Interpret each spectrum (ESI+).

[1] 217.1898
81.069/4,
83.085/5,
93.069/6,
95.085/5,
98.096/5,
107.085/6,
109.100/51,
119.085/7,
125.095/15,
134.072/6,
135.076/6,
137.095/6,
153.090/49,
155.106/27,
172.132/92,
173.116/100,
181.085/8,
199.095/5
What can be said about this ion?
Possibly a dimer of the ion at 109.100. Neutral losses: C2H7N to 172.132. Small ions: 172.132 C9H18NO2+, 95.085 C7H11+, 83.085 C6H11+. Retention 238 s.

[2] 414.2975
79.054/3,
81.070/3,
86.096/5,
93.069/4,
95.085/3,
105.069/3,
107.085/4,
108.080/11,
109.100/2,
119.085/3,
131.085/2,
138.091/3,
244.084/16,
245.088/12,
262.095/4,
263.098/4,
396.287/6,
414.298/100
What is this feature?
Tentative composition C26H40NO3+. (p = 0.90). Retention 232 s.
Annotated peaks: 79.054 C6H7+; 81.070 C6H9+; 86.096 C5H12N+; 93.069 C7H9+; 95.085 C7H11+; 105.069 C8H9+; 107.085 C8H11+; 108.080 C7H10N+; 109.100 C8H13+; 119.085 C9H11+; 131.085 C10H11+; 138.091 C8H12NO+; 396.287 C26H38NO2+ (loss of H2O); 414.298 C26H40NO3+ precursor

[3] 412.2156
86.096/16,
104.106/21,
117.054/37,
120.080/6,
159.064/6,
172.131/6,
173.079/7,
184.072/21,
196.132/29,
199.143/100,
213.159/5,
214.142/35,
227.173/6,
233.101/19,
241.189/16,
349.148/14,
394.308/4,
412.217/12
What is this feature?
Small ions: 120.080 C8H10N+, 117.054 C5H9O3+, 104.106 C5H14NO+, 86.096 C5H12N+. Often a marker: 104.106 (choline); isomers are possible. Retention 242 s.

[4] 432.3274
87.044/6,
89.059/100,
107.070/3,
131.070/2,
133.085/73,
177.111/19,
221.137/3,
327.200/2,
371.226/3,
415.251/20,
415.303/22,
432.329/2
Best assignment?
Small ions: 133.085 C6H13O3+, 89.059 C4H9O2+, 87.044 C4H7O2+. Often a marker: 133.085 (polyethylene glycol unit), 89.059 (polyethylene glycol unit); isomers are possible. Retention 225 s.

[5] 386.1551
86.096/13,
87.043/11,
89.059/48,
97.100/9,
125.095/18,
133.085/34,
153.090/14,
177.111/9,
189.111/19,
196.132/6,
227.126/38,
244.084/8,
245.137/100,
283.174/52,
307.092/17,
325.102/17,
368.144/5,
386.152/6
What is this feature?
Neutral losses: C2H8NO4P to 245.137. Small ions: 133.085 C6H13O3+, 125.095 C8H13O+, 97.100 C7H13+, 89.059 C4H9O2+, 87.043 C4H7O2+, 86.096 C5H12N+. Often a marker: 133.085 (polyethylene glycol unit), 89.059 (polyethylene glycol unit); isomers are possible. Ranked ion formulas (unconfirmed): C14H29NO9P+ (score 0.32, explains 100%). Retention 230 s.

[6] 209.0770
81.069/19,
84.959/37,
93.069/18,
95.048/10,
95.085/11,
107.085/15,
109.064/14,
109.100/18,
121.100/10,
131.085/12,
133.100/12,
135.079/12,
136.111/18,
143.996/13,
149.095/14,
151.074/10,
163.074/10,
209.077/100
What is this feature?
Small ions: 109.100 C8H13+, 109.064 C7H9O+, 107.085 C8H11+, 95.085 C7H11+, 95.048 C6H7O+, 93.069 C7H9+, 81.069 C6H9+. Retention 228 s.

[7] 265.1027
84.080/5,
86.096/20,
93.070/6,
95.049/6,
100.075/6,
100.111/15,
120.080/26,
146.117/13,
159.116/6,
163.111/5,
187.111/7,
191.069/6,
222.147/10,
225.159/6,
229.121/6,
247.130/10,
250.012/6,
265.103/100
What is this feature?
Small ions: 163.111 C11H15O+, 100.075 C5H10NO+, 95.049 C6H7O+, 93.070 C7H9+. Ranked ion formulas (unconfirmed): C10H21N2O2S2+ (score 0.32, explains 55%). Retention 234 s.

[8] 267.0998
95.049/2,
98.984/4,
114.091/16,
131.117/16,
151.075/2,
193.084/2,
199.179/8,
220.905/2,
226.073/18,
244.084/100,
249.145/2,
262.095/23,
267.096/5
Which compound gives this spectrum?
Tentative composition C17H15O3+. The call may need more than this one scan. Much of the strong signal is not assigned to this ion. Retention 233 s.

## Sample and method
Source given for the study: environmental samples
Mass spectrometer: Q Exactive
Preparation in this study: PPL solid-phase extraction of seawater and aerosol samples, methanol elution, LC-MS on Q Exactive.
Sample metadata: time: bloom 3; extract: PPL solid-phase extraction, methanol elution
Project: IIN - MART2018 Sea Spray Aerosol
MassIVE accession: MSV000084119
